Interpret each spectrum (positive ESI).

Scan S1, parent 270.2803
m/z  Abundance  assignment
57.0711  12  C4H9+
67.0554  3  C5H7+
69.0711  5  C5H9+
71.0867  7  C5H11+
81.0710  7  C6H9+
83.0867  4  C6H11+
85.1023  4  C6H13+
88.0768  18  C4H10NO+
93.0709  4  C7H9+
95.0866  9  C7H11+
97.0659  4  C6H9O+
107.0864  5  C8H11+
109.1021  7  C8H13+
111.0813  3  C7H11O+
113.0607  3
119.0864  4
121.1020  4
123.0812  3
133.1020  4
158.1912  5  C10H24N+
167.0863  13
169.1037  3
175.1489  3
189.1282  4
195.1023  6
196.1060  3
207.1389  4
270.2808  100  C17H36NO+ (precursor)
ID: C17H36NO+; most likely C17H35NO as [M+H]+. No structure assigned. RT 10.0 min.

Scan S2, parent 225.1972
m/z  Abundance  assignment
67.0554  14  C5H7+
71.0503  13  C4H7O+
81.0710  29  C6H9+
83.0866  15  C6H11+
91.0552  15  C7H7+
93.0709  17  C7H9+
95.0502  49  C6H7O+
95.0866  25  C7H11+
97.0658  24  C6H9O+
100.1131  35  C6H14N+
105.0708  21  C8H9+
107.0865  19  C8H11+
109.0657  17  C7H9O+
109.1021  14  C8H13+
119.0863  23  C9H11+
121.1020  21
123.0813  20
133.1019  23
147.1175  51  C11H15+ loss of C2H10N2O
149.0968  14
151.1125  54  C10H15O+ loss of C3H10N2
161.1332  13  C12H17+ loss of CH8N2O
165.1282  52  C11H17O+ loss of C2H8N2
175.1126  32
193.1232  77
197.1543  15
207.1389  37
225.1972  100  C13H25N2O+ (precursor)
ID: The ion is C13H25N2O+. A better scan would help confirm this. RT 9.8 min.

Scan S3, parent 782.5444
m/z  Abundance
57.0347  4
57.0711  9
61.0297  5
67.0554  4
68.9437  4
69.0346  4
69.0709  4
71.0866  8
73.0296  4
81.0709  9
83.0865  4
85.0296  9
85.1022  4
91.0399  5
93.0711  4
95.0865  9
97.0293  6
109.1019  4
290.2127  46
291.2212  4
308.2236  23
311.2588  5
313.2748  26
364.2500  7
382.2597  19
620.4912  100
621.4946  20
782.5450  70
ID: Losses from the precursor: C6H10O5 to 620.4912. By mass alone: 97.0293 C5H5O2+, 95.0865 C7H11+, 85.0296 C4H5O2+, 81.0709 C6H9+, 71.0866 C5H11+, 61.0297 C2H5O2+, 57.0711 C4H9+. RT 9.9 min.

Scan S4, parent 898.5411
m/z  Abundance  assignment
67.0555  4
69.0711  5  C5H9+
71.0867  8  C5H11+
79.0554  4
81.0710  7  C6H9+
83.0868  4  C6H11+
85.1023  6  C6H13+
93.0709  4  C7H9+
95.0866  8  C7H11+
109.1022  6  C8H13+
111.1177  3
121.1021  14
135.1176  7  C10H15+
139.1124  9  C9H15O+
145.1024  4
163.1125  11  C11H15O+
181.1231  9  C11H17O2+
185.1180  3
191.1077  4  C12H15O2+
227.1288  12  C12H19O4+
245.1395  31  C12H21O5+
283.1552  7  C15H23O5+
301.1661  43  C15H25O6+
302.1700  4
313.2751  100  C19H37O3+
314.2785  10
539.3972  65  C31H55O7+
540.4015  11
ID: C43H80NO18+; most likely C43H76O18 as [M+NH4]+. No structure assigned. RT 9.9 min.

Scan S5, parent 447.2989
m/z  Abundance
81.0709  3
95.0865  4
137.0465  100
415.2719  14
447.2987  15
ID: Losses from the precursor: CH4O to 415.2719. Formula candidates: C24H39N4O4+ (93% of fragment height). RT 9.9 min.

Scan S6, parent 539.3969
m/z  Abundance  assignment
57.0711  50  C4H9+
67.0554  30  C5H7+
69.0711  27  C5H9+
71.0867  48  C5H11+
79.0554  21  C6H7+
81.0710  48  C6H9+
83.0867  26  C6H11+
85.1023  27  C6H13+
93.0709  33  C7H9+
95.0866  54  C7H11+
97.0658  12  C6H9O+
97.1021  15  C7H13+
107.0864  18  C8H11+
109.1021  29  C8H13+
111.0450  17  C6H7O2+
111.1177  20  C8H15+
119.0863  19  C9H11+
121.1020  84
123.1176  14  C9H15+
135.1176  33  C10H15+
139.1124  43  C9H15O+
145.1019  21  C11H13+
163.1126  46  C11H15O+
181.1232  28  C11H17O2+
185.1183  12  C10H17O3+
227.1285  33  C12H19O4+
245.1394  88  C12H21O5+
539.3961  100  C31H55O7+ (precursor)
ID: Tentative composition C31H55O7+. RT 9.9 min.

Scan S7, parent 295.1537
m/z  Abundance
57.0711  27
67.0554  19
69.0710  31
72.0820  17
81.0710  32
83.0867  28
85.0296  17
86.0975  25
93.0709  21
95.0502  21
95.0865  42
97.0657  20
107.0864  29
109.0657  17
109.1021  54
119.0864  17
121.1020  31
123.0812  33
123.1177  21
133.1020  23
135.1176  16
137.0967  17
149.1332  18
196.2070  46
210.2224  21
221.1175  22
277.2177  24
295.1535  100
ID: By mass alone: 149.1332 C11H17+, 135.1176 C10H15+, 123.1177 C9H15+, 119.0864 C9H11+, 109.1021 C8H13+, 109.0657 C7H9O+, 107.0864 C8H11+, 97.0657 C6H9O+, 95.0865 C7H11+, 95.0502 C6H7O+, 93.0709 C7H9+, 86.0975 C5H12N+, 85.0296 C4H5O2+, 83.0867 C6H11+, 81.0710 C6H9+, 72.0820 C4H10N+, 69.0710 C5H9+, 67.0554 C5H7+, 57.0711 C4H9+. Often a marker: 86.0975 (leucine or isoleucine immonium); isomers are possible. RT 9.9 min.

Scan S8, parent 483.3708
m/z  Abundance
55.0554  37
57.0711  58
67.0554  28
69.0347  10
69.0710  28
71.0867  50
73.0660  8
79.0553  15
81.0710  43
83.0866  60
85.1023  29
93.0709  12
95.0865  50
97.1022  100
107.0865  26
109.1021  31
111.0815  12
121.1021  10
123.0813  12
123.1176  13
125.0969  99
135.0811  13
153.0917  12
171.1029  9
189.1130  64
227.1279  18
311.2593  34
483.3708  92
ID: Formula candidates: C28H51O6+ (100% of fragment height). The first would be C28H50O6 as [M+H]+. Under C28H51O6+: assigned ions: 311.2593 C19H35O3+, 227.1279 C12H19O4+, 189.1130 C9H17O4+, 171.1029 C9H15O3+, 153.0917 C9H13O2+, 125.0969 C8H13O+, 123.1176 C9H15+, 111.0815 C7H11O+, 109.1021 C8H13+, 107.0865 C8H11+, 97.1022 C7H13+, 95.0865 C7H11+, 93.0709 C7H9+, 85.1023 C6H13+, 83.0866 C6H11+, 81.0710 C6H9+, 79.0553 C6H7+, 73.0660 C4H9O+, 71.0867 C5H11+, 69.0710 C5H9+, 69.0347 C4H5O+, 67.0554 C5H7+, 57.0711 C4H9+, 55.0554 C4H7+. RT 9.9 min.

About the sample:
Listed for the study as a whole: Synechococcus, environmental samples
Instrument: Q Exactive
Method: Pos mode, MS2
Study: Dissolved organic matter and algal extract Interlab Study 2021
Tags: Marine water, Phytoplankton
Repository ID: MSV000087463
